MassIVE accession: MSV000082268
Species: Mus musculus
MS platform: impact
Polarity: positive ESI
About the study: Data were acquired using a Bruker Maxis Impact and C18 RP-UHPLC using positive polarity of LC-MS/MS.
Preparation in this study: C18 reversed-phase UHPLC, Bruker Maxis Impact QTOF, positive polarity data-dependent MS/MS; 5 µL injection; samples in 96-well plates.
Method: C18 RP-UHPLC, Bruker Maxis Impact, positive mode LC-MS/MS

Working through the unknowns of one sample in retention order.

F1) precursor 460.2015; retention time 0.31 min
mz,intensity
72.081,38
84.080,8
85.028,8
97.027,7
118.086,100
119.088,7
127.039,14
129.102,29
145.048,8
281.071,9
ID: Fragments with one fitting formula: 127.039 C6H7O3+, 118.086 C5H12NO2+, 85.028 C4H5O2+, 84.080 C5H10N+, 72.081 C4H10N+. No formula scored well. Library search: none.

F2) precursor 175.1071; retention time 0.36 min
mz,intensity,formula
70.067,16,
72.081,100,C4H10N+
98.060,10,C5H8NO+
118.086,26,C5H12NO2+
129.104,5,
ID: [M+H]+ of C7H14N2O3; probably Gly-Val, CC(C)C(NC(=O)CN)C(=O)O or a near isomer. Class: Carboxylic acids and derivatives.
Structure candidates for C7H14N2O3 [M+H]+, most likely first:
  Gly-Val, CC(C)C(NC(=O)CN)C(=O)O 79%
  none of these 21%

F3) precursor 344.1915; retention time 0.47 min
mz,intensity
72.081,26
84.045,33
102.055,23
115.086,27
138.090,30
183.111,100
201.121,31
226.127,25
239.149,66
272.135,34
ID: Fragments with one fitting formula: 115.086 C5H11N2O+, 102.055 C4H8NO2+, 84.045 C4H6NO+, 72.081 C4H10N+. Candidate ion formulas, none certain: C14H26N5O5+ 0.11. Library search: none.

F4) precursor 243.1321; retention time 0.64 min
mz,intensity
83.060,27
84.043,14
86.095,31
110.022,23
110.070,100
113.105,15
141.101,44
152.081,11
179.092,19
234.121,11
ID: Ion formula C11H19N2O4+; adduct and structure open. This scan alone may not settle the call. Some main peaks are unassigned, so the spectrum may be mixed.

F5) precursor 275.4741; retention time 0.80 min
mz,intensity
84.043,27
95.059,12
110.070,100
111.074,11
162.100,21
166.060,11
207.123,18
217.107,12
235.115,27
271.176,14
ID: No formula scored well. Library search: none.

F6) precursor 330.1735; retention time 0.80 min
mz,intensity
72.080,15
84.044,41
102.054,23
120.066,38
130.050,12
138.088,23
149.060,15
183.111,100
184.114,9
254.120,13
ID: Fragments with one fitting formula: 130.050 C5H8NO3+, 102.054 C4H8NO2+, 84.044 C4H6NO+, 72.080 C4H10N+. No formula scored well. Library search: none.

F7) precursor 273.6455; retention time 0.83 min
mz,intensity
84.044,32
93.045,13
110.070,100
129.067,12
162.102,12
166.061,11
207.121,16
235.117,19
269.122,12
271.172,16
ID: No formula scored well. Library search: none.

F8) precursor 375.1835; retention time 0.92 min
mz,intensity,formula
102.054,93,C4H8NO2+
132.100,67,
136.037,70,C5H4N4O+•
157.058,86,
169.058,47,
171.074,63,
181.058,68,
199.069,64,C8H11N2O4+
209.053,51,
216.095,100,
ID: Tentative composition C15H27N4O7+. This scan alone may not settle the call.
Structure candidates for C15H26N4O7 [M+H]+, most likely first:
  Asn-Glu-Ile, CCC(C)C(NC(=O)C(CCC(=O)O)NC(=O)C(N)CC(N)=O)C(=O)O 7%
  Glu-Asn-Leu, CC(C)CC(NC(=O)C(CC(N)=O)NC(=O)C(N)CCC(=O)O)C(=O)O 5%
  Asn-Glu-Leu, CC(C)CC(NC(=O)C(CCC(=O)O)NC(=O)C(N)CC(N)=O)C(=O)O 3%
  none of these 85%
